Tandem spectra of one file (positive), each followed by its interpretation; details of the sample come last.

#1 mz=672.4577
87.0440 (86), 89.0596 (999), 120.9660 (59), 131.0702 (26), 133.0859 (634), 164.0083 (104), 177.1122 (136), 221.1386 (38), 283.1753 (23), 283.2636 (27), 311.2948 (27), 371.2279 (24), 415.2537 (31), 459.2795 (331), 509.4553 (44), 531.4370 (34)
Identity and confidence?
Tentatively the lipid PE 29:0 (C34H68NO8P, [M+Na]+). This ion alone may not settle the call. Retention time: 800 s.
Assigned peaks: 164.0083: C2H8NNaO4P+; 87.0440: C4H7O2+

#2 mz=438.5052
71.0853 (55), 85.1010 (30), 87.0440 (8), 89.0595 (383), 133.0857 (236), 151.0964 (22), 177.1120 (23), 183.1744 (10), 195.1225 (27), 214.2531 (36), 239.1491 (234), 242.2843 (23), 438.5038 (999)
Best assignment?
Small ions: 151.0964 C6H15O4+, 133.0857 C6H13O3+, 89.0595 C4H9O2+, 85.1010 C6H13+, 71.0853 C5H11+. No formula scored well. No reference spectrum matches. Retention time: 641 s.

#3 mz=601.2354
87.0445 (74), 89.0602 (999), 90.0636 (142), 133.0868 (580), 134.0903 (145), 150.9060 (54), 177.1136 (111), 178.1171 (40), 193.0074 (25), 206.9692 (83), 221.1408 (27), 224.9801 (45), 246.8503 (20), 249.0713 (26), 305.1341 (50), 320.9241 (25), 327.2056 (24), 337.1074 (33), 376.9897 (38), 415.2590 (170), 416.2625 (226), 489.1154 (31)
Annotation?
Small ions: 89.0602 C4H9O2+, 87.0445 C4H7O2+. No formula scored well. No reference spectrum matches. Retention time: 832 s.

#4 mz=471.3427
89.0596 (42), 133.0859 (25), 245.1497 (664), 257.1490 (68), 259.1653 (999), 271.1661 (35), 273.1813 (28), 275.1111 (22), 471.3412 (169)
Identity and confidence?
Tentative formulas, best first: C25H47N2O6+ 0.68. Assuming C25H47N2O6+: main product ions: 259.1653 C12H23N2O4+, 257.1490 C12H21N2O4+, 245.1497 C11H21N2O4+. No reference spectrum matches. Retention time: 828 s.

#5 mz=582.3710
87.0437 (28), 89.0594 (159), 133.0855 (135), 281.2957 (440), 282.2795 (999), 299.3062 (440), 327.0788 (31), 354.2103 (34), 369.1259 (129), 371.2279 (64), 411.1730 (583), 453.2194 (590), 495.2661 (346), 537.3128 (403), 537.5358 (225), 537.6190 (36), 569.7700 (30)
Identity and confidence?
Precursor loses C2H7N to 537.3128. Small ions: 133.0855 C6H13O3+, 89.0594 C4H9O2+. No formula scored well. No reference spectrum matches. Retention time: 755 s.

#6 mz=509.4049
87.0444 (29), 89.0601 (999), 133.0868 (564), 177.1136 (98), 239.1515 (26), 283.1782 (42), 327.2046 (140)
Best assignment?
Ion formula probably C27H57O8+. This ion alone may not settle the call. Retention time: 666 s.

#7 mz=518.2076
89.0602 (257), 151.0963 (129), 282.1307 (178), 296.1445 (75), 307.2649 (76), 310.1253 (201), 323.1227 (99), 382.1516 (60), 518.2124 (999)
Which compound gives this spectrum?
Small ions: 151.0963 C6H15O4+, 89.0602 C4H9O2+. No formula scored well. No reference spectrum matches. Retention time: 677 s.

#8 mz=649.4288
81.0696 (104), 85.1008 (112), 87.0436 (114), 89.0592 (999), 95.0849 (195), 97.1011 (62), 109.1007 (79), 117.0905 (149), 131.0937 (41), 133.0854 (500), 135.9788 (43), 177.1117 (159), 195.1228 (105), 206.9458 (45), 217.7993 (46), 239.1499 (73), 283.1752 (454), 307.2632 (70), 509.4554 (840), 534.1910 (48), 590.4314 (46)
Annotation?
Likely formula C32H66O10 ([M+K]+, ion C32H66KO10+). Class: Organooxygen compounds. This ion alone may not settle the call. Retention time: 680 s.
Assigned peaks: 307.2632: C20H35O2+; 283.1752: C12H27O7+; 195.1228: C8H19O5+; 177.1117: C8H17O4+; 133.0854: C6H13O3+; 117.0905: C6H13O2+; 109.1007: C8H13+; 97.1011: C7H13+; 95.0849: C7H11+; 89.0592: C4H9O2+; 87.0436: C4H7O2+; 85.1008: C6H13+; 81.0696: C6H9+

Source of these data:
Organism or sample type: Escherichia coli
Instrument: Orbitrap ID-X
Study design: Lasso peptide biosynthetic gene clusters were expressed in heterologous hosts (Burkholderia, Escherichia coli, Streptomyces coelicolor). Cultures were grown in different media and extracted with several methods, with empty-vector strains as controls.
Medium: M20
Extract: methanol pellet extraction
Method: Orbitrap ID-X LC-MS/MS
Dataset: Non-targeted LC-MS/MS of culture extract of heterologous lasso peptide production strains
